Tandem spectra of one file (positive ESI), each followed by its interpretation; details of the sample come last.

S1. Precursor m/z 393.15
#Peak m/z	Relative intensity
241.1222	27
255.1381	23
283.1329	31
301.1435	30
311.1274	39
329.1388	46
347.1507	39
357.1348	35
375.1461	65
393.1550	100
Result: Probably not a sample metabolite as such: calcium adduct ion, CaC15H31NO6S+. (p = 0.52). Elutes at 277 s.

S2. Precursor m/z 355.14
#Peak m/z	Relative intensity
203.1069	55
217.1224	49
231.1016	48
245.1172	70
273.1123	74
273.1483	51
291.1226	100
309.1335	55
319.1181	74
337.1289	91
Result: Unknown. Elutes at 285 s.

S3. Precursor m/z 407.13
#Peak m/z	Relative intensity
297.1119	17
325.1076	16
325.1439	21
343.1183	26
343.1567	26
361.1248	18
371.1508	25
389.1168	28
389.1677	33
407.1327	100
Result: Probably not a sample metabolite as such: calcium adduct ion, CaC18H27N2O4S+. (p = 0.73). Elutes at 257 s.

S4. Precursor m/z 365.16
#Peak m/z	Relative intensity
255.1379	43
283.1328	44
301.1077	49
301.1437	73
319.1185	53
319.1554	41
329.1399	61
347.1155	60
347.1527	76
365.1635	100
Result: No confident match or formula. Elutes at 264 s.

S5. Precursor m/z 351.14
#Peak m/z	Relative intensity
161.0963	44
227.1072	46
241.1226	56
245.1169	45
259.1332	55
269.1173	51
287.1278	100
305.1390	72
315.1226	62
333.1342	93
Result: No confident match or formula. Elutes at 287 s.

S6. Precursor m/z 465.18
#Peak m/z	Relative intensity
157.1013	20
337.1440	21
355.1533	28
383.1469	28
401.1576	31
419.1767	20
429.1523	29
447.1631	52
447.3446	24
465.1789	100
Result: Unassigned. Elutes at 297 s.

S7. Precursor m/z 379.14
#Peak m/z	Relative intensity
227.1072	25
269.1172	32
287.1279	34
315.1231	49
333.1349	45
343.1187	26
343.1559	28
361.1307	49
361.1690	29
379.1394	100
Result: Unknown. Elutes at 262 s.

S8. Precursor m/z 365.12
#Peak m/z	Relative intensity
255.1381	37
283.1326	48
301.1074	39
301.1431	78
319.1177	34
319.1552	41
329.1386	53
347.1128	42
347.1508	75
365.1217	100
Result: Probably not a sample metabolite as such: calcium adduct ion, CaC16H25N2O3S+. (p = 0.71). Elutes at 277 s.

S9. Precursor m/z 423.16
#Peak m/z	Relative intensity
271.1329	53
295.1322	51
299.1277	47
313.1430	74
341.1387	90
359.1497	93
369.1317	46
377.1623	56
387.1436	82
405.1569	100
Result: Probably not a sample metabolite as such: calcium adduct ion, CaC16H33NO7S+. A better scan would help confirm this. (p = 0.80). Elutes at 290 s.

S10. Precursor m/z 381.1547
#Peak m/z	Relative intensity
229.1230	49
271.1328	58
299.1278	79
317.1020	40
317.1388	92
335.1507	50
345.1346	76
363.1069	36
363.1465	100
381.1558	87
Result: No annotation. Elutes at 261 s.

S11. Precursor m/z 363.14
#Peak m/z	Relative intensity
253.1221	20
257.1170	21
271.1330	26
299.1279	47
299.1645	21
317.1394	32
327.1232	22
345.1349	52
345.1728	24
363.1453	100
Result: Unknown. Elutes at 276 s.

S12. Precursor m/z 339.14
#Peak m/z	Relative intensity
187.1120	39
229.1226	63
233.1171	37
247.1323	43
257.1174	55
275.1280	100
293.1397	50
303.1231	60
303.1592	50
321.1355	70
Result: Probably not a sample metabolite as such: calcium adduct ion, CaC17H28O2Cl+. (p = 0.60). Elutes at 262 s.

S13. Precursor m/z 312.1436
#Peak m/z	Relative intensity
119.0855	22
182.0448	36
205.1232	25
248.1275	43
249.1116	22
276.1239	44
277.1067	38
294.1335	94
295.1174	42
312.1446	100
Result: Low-mass fragments fit 119.0855 C9H11+. Elutes at 272 s.

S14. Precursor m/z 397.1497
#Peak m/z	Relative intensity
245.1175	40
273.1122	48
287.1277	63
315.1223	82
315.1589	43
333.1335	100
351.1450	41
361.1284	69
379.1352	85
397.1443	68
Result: Unknown. Elutes at 281 s.

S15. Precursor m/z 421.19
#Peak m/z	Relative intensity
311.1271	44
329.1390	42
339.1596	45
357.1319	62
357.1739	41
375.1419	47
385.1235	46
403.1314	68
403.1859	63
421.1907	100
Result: Reads as metal adduct ion. (p = 0.61). Elutes at 297 s.

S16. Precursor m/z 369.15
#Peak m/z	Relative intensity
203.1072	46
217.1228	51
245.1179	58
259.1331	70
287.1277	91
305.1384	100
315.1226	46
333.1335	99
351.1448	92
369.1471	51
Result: Probably not a sample metabolite as such: calcium adduct ion, CaC13H31NO6S+. (p = 0.67). Elutes at 274 s.

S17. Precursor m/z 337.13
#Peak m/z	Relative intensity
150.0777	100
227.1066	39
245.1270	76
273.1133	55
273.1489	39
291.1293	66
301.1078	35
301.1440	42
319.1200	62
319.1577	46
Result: Probably not a sample metabolite as such: calcium adduct ion, CaC14H26O5Na+. (p = 0.58). Elutes at 257 s.

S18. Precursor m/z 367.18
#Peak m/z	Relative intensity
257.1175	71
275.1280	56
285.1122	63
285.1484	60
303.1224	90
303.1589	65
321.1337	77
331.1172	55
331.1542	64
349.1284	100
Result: No confident match or formula. Elutes at 294 s.

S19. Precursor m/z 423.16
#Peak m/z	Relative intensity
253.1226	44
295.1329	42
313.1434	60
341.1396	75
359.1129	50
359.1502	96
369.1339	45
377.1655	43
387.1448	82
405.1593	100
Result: Not annotated. Elutes at 265 s.

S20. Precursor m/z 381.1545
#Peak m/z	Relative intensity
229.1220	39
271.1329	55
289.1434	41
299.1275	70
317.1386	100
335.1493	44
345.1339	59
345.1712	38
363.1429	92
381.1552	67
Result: No annotation. Elutes at 304 s.

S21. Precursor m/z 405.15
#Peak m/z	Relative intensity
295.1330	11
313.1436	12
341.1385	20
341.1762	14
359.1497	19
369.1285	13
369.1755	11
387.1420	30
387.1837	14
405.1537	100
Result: Reads as metal adduct ion. (p = 0.74). Elutes at 296 s.

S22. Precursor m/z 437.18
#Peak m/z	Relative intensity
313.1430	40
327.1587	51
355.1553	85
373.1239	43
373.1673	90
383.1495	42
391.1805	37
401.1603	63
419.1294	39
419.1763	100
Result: Not annotated. Elutes at 306 s.

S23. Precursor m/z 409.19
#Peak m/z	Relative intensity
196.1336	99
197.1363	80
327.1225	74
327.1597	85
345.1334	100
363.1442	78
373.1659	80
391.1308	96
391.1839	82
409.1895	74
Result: Probably not a sample metabolite as such: calcium adduct ion, CaC17H36NO5Cl+. A better scan would help confirm this. (p = 0.70). Elutes at 304 s.

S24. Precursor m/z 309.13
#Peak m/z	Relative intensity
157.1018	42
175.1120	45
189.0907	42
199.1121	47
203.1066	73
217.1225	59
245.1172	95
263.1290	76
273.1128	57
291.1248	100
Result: Unknown. Elutes at 267 s.

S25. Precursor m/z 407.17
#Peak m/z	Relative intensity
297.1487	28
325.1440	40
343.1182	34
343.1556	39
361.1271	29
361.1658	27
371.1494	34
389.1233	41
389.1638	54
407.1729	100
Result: No annotation. Elutes at 270 s.

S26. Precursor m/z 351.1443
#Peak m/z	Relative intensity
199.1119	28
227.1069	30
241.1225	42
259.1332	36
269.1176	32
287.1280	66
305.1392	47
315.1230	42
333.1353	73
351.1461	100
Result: Unknown. Elutes at 269 s.

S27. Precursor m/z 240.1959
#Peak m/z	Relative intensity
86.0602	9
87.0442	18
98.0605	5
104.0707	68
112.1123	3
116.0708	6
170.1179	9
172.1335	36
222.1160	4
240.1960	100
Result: Low-mass fragments fit 172.1335 C9H18NO2+, 170.1179 C9H16NO2+, 116.0708 C5H10NO2+, 104.0707 C4H10NO2+, 98.0605 C5H8NO+, 87.0442 C4H7O2+, 86.0602 C4H8NO+. Elutes at 295 s.

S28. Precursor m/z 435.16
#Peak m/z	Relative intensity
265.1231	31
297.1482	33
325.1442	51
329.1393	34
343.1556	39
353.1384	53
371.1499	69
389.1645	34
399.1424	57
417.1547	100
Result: Unassigned. Elutes at 278 s.

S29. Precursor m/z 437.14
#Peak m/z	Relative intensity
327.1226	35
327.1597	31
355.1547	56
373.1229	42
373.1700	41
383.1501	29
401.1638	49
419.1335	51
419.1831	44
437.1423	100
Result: Reads as metal adduct ion. (p = 0.66). Elutes at 277 s.

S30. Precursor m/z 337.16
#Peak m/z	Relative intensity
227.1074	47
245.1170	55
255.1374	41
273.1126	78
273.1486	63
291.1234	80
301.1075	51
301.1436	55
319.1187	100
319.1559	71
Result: Probably not a sample metabolite as such: calcium adduct ion, CaC13H31NO4S+. (p = 0.67). Elutes at 264 s.

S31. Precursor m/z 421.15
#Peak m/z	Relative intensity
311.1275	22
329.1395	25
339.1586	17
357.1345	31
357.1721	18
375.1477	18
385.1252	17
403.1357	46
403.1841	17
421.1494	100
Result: No annotation. Elutes at 261 s.

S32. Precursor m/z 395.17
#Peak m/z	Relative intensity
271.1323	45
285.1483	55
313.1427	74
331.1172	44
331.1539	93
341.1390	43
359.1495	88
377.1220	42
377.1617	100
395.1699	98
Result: No confident match or formula. Elutes at 301 s.

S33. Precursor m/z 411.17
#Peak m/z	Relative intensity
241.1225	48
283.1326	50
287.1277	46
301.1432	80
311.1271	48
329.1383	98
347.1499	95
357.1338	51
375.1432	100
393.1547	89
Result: Probably not a sample metabolite as such: calcium adduct ion, CaC16H34NO6Cl+. A better scan would help confirm this. (p = 0.72). Elutes at 297 s.

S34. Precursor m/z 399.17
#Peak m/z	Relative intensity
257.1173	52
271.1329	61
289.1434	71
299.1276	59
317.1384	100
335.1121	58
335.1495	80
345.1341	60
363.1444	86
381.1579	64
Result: Probably not a sample metabolite as such: calcium adduct ion, CaC18H31O7+. (p = 0.58). Elutes at 280 s.

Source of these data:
Source given for the study: environmental samples
MS platform: Q Exactive
Extract: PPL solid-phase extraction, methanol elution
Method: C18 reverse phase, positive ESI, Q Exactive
Material: seawater dissolved organic matter
Project: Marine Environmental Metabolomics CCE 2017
